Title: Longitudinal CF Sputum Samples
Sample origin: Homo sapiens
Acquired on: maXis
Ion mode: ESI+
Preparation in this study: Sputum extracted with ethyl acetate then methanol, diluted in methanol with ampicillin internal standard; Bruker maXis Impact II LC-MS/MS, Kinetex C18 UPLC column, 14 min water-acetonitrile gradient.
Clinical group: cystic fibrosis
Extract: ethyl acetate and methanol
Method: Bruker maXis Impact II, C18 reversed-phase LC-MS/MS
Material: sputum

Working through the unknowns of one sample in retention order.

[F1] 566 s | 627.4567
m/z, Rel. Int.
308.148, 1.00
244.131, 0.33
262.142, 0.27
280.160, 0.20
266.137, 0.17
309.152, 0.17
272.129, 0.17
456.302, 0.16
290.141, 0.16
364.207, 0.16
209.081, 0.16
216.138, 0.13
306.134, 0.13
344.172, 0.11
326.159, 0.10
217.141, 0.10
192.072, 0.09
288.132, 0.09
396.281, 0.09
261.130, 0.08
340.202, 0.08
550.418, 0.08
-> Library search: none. Formula candidates: C34H63N2O8+ (91% of fragment height).

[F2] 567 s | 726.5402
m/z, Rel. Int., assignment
361.271, 1.00, C23H37O3+
585.520, 0.88, C39H69O3+
337.273, 0.67, C21H37O3+
146.981, 0.39, 
364.261, 0.36, 
184.072, 0.35, C5H15NO4P+
586.533, 0.29, C35H73NO3P+
269.227, 0.21, C20H29+
362.276, 0.19, 
587.530, 0.18, 
203.178, 0.15, C15H23+
95.086, 0.15, C7H11+
668.503, 0.15, C38H71NO6P+
669.451, 0.15, 
338.277, 0.15, 
279.264, 0.15, 
545.453, 0.14, C35H61O4+
390.281, 0.12, 
685.431, 0.12, 
117.092, 0.12, C6H13O2+
330.277, 0.11, C22H36NO+
339.289, 0.11, C21H39O3+
-> Tentative composition C41H77NO7P+. Likely class: Glycerophospholipids. (p = 0.77)

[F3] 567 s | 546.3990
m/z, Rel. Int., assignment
185.081, 1.00, C9H13O4+
167.070, 0.35, C9H11O3+
139.075, 0.31, C8H11O2+
183.064, 0.16, C9H11O4+
186.083, 0.13, 
121.063, 0.07, C8H9O+
543.424, 0.07, 
140.076, 0.06, 
168.072, 0.06, 
434.251, 0.05, 
544.435, 0.04, 
184.074, 0.04, C12H10NO+
245.102, 0.04, C11H17O6+
209.084, 0.03, 
437.215, 0.03, 
227.092, 0.03, 
432.235, 0.03, 
135.080, 0.02, 
165.053, 0.02, 
203.094, 0.02, 
187.080, 0.02, 
-> C29H56NO8+; most likely C29H52O8 as [M+NH4]+. No structure assigned. This ion alone may not settle the call. (p = 0.78)

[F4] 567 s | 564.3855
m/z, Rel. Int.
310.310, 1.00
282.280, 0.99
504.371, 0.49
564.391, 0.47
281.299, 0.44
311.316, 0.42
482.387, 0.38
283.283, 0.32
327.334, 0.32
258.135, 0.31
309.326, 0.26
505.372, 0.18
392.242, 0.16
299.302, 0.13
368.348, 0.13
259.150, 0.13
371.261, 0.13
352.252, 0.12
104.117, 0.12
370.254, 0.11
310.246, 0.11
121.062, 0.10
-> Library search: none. No formula scored well. Low-mass fragments fit 104.117 C4H14N3+.

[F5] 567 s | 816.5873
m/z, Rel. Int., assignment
184.073, 1.00, 
757.511, 0.33, C43H75NaO7P+
816.593, 0.17, precursor
758.523, 0.16, 
185.074, 0.10, 
146.980, 0.08, C2H5NaO4P+
634.524, 0.06, C37H74NNaO3P+
633.522, 0.06, 
86.097, 0.05, C5H12N+
154.106, 0.05, 
110.073, 0.04, 
269.233, 0.04, 
755.491, 0.04, 
572.443, 0.04, 
272.133, 0.04, 
150.105, 0.04, 
186.076, 0.04, 
144.084, 0.04, 
469.206, 0.03, 
756.543, 0.03, 
228.202, 0.03, 
353.194, 0.03, 
-> Tentative composition C46H84NNaO7P+. Likely class: Glycerophospholipids. (p = 0.85)

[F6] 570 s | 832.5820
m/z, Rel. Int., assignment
184.073, 1.00, C5H15NO4P+
832.585, 0.14, precursor
773.509, 0.10, C45H74O8P+
649.507, 0.09, 
650.521, 0.08, C39H73NO4P+
774.513, 0.07, 
146.983, 0.06, C4H4O4P+
86.098, 0.05, C5H12N+
647.496, 0.05, 
648.506, 0.05, C39H71NO4P+
164.995, 0.04, C4H6O5P+
627.543, 0.04, 
764.547, 0.04, 
183.090, 0.04, 
139.119, 0.03, 
759.559, 0.03, 
766.575, 0.03, 
830.569, 0.03, 
168.104, 0.03, 
477.316, 0.03, 
703.453, 0.03, 
104.110, 0.03, 
-> C48H83NO8P+; most likely C48H82NO8P as [M+H]+. No structure assigned. Likely class: Glycerophospholipids. (p = 0.82)

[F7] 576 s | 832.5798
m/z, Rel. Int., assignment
184.074, 1.00, 
832.580, 0.27, precursor
649.514, 0.12, 
774.515, 0.08, 
773.506, 0.07, C45H74O8P+
647.500, 0.06, 
830.566, 0.06, 
146.983, 0.06, C4H4O4P+
830.476, 0.04, 
772.539, 0.03, 
341.349, 0.03, 
771.515, 0.03, 
334.139, 0.03, 
489.227, 0.03, 
766.563, 0.03, 
478.323, 0.02, 
98.984, 0.02, 
204.082, 0.02, 
651.495, 0.02, 
275.176, 0.02, 
516.167, 0.02, 
168.108, 0.02, 
-> C48H83NO8P+; most likely C48H82NO8P as [M+H]+. No structure assigned. Likely class: Glycerophospholipids. (p = 0.83)

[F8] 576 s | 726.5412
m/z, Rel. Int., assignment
337.275, 1.00, 
306.172, 0.90, C17H24NO4+
585.523, 0.79, C39H69O3+
361.275, 0.62, 
586.530, 0.37, C35H73NO3P+
184.073, 0.36, C5H15NO4P+
366.191, 0.29, 
324.183, 0.28, 
338.275, 0.26, 
364.265, 0.26, C25H34NO+
339.283, 0.26, 
288.158, 0.21, 
260.168, 0.20, 
146.981, 0.19, 
545.447, 0.18, 
307.175, 0.17, 
390.275, 0.16, 
384.199, 0.16, 
669.439, 0.16, 
726.539, 0.15, precursor
367.195, 0.12, 
723.610, 0.12, 
-> Tentative composition C41H77NO7P+. Likely class: Glycerophospholipids. (p = 0.82)

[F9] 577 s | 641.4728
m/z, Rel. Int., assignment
280.154, 1.00, C15H22NO4+
234.148, 0.57, C14H20NO2+
262.143, 0.33, C15H20NO3+
281.158, 0.17, 
235.149, 0.11, 
298.162, 0.06, 
263.146, 0.06, 
216.137, 0.06, C14H18NO+
207.137, 0.05, C13H19O2+
477.315, 0.05, C23H45N2O8+
278.139, 0.05, C15H20NO4+
176.141, 0.04, 
322.166, 0.04, 
392.278, 0.02, 
-> Tentative composition C35H65N2O8+. (p = 0.68)

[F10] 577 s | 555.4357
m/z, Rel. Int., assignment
236.128, 1.00, C13H18NO3+
181.122, 0.38, C11H17O2+
208.134, 0.25, C12H18NO2+
237.130, 0.12, 
254.138, 0.09, C13H20NO4+
182.126, 0.04, 
197.078, 0.04, 
151.076, 0.03, 
209.139, 0.02, 
177.084, 0.02, 
-> Tentative composition C31H59N2O6+. This ion alone may not settle the call. (p = 0.60)

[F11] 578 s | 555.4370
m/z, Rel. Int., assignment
236.128, 1.00, C13H18NO3+
181.122, 0.41, C11H17O2+
208.132, 0.22, C12H18NO2+
254.137, 0.14, C13H20NO4+
237.133, 0.08, 
252.120, 0.06, 
197.078, 0.05, C5H13N2O6+
234.111, 0.05, C13H16NO3+
150.129, 0.05, 
226.145, 0.04, 
182.127, 0.03, 
446.259, 0.03, 
163.112, 0.03, 
209.133, 0.02, 
206.117, 0.02, 
-> Tentative composition C31H59N2O6+. This ion alone may not settle the call. (p = 0.59)

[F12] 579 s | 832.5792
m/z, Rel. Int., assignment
184.073, 1.00, 
832.581, 0.29, precursor
649.519, 0.19, 
773.517, 0.16, 
146.980, 0.08, 
774.505, 0.08, C42H74NNaO8P+
650.516, 0.06, 
771.495, 0.05, 
766.568, 0.04, 
649.610, 0.04, 
627.547, 0.04, 
772.511, 0.04, 
164.996, 0.03, 
648.509, 0.03, 
311.234, 0.03, 
98.982, 0.03, 
770.495, 0.03, 
830.580, 0.03, 
168.094, 0.03, 
227.133, 0.02, 
393.241, 0.02, 
651.522, 0.02, 
-> Tentative composition C46H84NNaO8P+. Likely class: Glycerophospholipids. (p = 0.61)

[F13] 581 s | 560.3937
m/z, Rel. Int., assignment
560.388, 1.00, precursor
558.372, 0.66, 
446.253, 0.38, C23H37NNaO6+
334.127, 0.27, C15H21NNaO6+
254.140, 0.25, C13H20NO4+
199.096, 0.23, C10H15O4+
500.371, 0.23, 
388.241, 0.17, 
448.267, 0.14, C23H39NNaO6+
153.092, 0.12, 
447.257, 0.12, 
216.103, 0.11, C13H14NO2+
197.079, 0.11, 
135.080, 0.10, C9H11O+
336.144, 0.09, C15H23NNaO6+
181.086, 0.09, C10H13O3+
276.119, 0.08, C13H19NNaO4+
290.134, 0.08, C14H21NNaO4+
501.367, 0.08, 
236.127, 0.07, 
451.225, 0.07, 
179.069, 0.07, C10H11O3+
-> Tentative composition C31H55NNaO6+. A better scan would help confirm this. (p = 0.71)

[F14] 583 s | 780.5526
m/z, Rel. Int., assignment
184.074, 1.00, 
146.982, 0.19, C2H5NaO4P+
780.550, 0.18, precursor
597.483, 0.16, 
721.481, 0.11, C39H71NaO8P+
723.490, 0.07, C39H73NaO8P+
598.489, 0.06, 
722.488, 0.05, 
599.494, 0.04, 
185.074, 0.04, 
575.503, 0.04, 
86.102, 0.03, 
-> Tentative composition C42H80NNaO8P+. Likely class: Glycerophospholipids. (p = 0.62)

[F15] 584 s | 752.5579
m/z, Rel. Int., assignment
611.536, 1.00, C41H71O3+
387.286, 0.72, C25H39O3+
361.274, 0.68, C23H37O3+
612.541, 0.53, C37H75NO3P+
184.074, 0.41, 
364.260, 0.39, 
750.540, 0.37, 
385.273, 0.33, 
697.482, 0.31, 
337.270, 0.26, C21H37O3+
359.257, 0.21, C23H35O3+
610.523, 0.19, 
609.525, 0.18, 
749.518, 0.17, 
573.482, 0.15, 
146.983, 0.15, C4H4O4P+
390.276, 0.14, 
613.537, 0.14, 
175.133, 0.13, C9H19O3+
388.299, 0.13, 
695.461, 0.13, 
186.079, 0.12, 
-> Tentative composition C43H79NO7P+. Likely class: Glycerophospholipids. (p = 0.75)

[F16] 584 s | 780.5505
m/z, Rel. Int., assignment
184.074, 1.00, 
146.981, 0.17, C2H5NaO4P+
780.552, 0.13, precursor
721.480, 0.12, C39H71NaO8P+
597.487, 0.11, 
723.492, 0.08, C39H73NaO8P+
599.496, 0.05, 
575.509, 0.05, 
722.470, 0.04, 
576.507, 0.03, 
598.490, 0.03, 
600.504, 0.03, 
164.996, 0.03, 
185.074, 0.02, 
577.519, 0.02, 
-> Tentative composition C42H80NNaO8P+. Likely class: Glycerophospholipids. (p = 0.62)

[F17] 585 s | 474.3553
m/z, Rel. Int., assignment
474.356, 1.00, precursor
362.233, 0.40, C21H32NO4+
155.071, 0.24, C8H11O3+
123.080, 0.14, C8H11O+
151.074, 0.13, C9H11O2+
250.107, 0.13, C13H16NO4+
363.239, 0.12, 
197.081, 0.11, C10H13O4+
175.077, 0.08, 
152.077, 0.07, 
230.132, 0.07, 
137.056, 0.06, 
127.077, 0.06, 
198.109, 0.06, 
198.086, 0.06, 
243.192, 0.05, 
172.114, 0.05, 
97.100, 0.05, C7H13+
352.057, 0.05, 
200.126, 0.05, C10H18NO3+
286.998, 0.04, 
315.193, 0.04, C20H27O3+
-> Tentative composition C29H48NO4+. A better scan would help confirm this. (p = 0.83)

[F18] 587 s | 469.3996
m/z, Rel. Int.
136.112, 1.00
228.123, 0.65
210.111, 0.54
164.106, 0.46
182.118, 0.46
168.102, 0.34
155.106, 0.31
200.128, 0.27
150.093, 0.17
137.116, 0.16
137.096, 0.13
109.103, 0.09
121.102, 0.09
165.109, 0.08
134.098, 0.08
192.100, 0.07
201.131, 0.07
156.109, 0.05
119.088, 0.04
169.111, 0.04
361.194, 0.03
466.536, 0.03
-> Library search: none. Formula candidates: C27H53N2O4+ (69% of fragment height). Top candidate: [M+H]+ of C27H52N2O4. If C27H53N2O4+: fragment formulas: 228.123 C11H18NO4+, 210.111 C11H16NO3+, 200.128 C10H18NO3+, 182.118 C10H16NO2+, 168.102 C9H14NO2+, 164.106 C10H14NO+, 155.106 C9H15O2+, 137.096 C9H13O+, 136.112 C9H14N+, 121.102 C9H13+.

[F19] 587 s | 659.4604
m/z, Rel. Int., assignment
659.460, 1.00, precursor
599.436, 0.18, C34H60N2NaO5+
547.332, 0.13, C28H48N2NaO7+
269.151, 0.12, 
353.210, 0.11, 
600.443, 0.11, 
465.334, 0.10, 
577.454, 0.07, 
417.272, 0.06, 
333.140, 0.05, 
223.146, 0.05, 
381.277, 0.04, 
548.342, 0.04, 
488.320, 0.04, 
443.325, 0.04, 
334.129, 0.03, C17H20NO6+
487.312, 0.03, C26H44N2NaO5+
267.121, 0.03, 
435.213, 0.03, C20H32N2NaO7+
445.284, 0.03, C20H42N2NaO7+
418.272, 0.03, 
335.264, 0.03, C18H36N2NaO2+
-> C36H64N2NaO7+; most likely C36H64N2O7 as [M+Na]+. No structure assigned. (p = 0.88)

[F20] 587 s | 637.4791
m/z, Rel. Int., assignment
381.273, 1.00, C21H37N2O4+
335.196, 0.94, C18H27N2O4+
465.331, 0.92, C26H45N2O5+
353.208, 0.87, C18H29N2O5+
311.160, 0.83, 
577.458, 0.77, C34H61N2O5+
269.148, 0.76, C13H21N2O4+
637.475, 0.70, precursor
363.264, 0.69, C21H35N2O3+
223.144, 0.67, C12H19N2O2+
423.284, 0.65, C23H39N2O5+
289.189, 0.57, C17H25N2O2+
317.184, 0.47, C18H25N2O3+
477.316, 0.45, C28H45O6+
251.140, 0.44, 
553.419, 0.42, 
441.295, 0.38, C23H41N2O6+
335.267, 0.33, C20H35N2O2+
382.278, 0.30, 
578.456, 0.29, 
525.348, 0.24, C28H49N2O7+
296.151, 0.23, 
-> C36H65N2O7+; most likely C36H64N2O7 as [M+H]+. No structure assigned. This ion alone may not settle the call. (p = 0.85)

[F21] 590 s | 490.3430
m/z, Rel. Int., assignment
361.194, 1.00, C21H30O3P+
305.130, 0.32, C17H22O3P+
417.258, 0.18, 
249.068, 0.10, 
362.192, 0.09, 
306.131, 0.09, 
418.255, 0.09, 
382.798, 0.07, 
361.336, 0.06, 
336.806, 0.05, 
376.208, 0.05, 
307.135, 0.05, 
305.177, 0.05, 
473.345, 0.05, 
219.096, 0.05, 
186.081, 0.05, 
473.306, 0.05, 
332.205, 0.04, 
280.114, 0.04, 
348.228, 0.04, 
363.783, 0.04, 
417.315, 0.04, 
-> Tentative composition C29H49NO3P+. A better scan would help confirm this. (p = 0.77).
Ranked candidates for C29H45O3P [M+NH4]+: bis(2,4-ditert-butylphenyl) methyl phosphite, COP(Oc1ccc(C(C)(C)C)cc1C(C)(C)C)Oc1ccc(C(C)(C)C)cc1C(C)(C)C (29%) | CC(C)(C)c1ccc(OP(C)(=O)Oc2ccc(C(C)(C)C)cc2C(C)(C)C)c(C(C)(C)C)c1 (8%) | something else (63%)

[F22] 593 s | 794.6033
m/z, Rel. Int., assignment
184.073, 1.00, C5H15NO4P+
733.510, 0.14, 
792.590, 0.11, 
794.608, 0.10, precursor
185.077, 0.06, 
146.984, 0.05, C4H4O4P+
651.531, 0.04, 
734.510, 0.03, 
587.541, 0.03, 
609.520, 0.03, 
588.544, 0.02, 
-> Tentative composition C46H85NO7P+. Likely class: Glycerophospholipids. (p = 0.63)
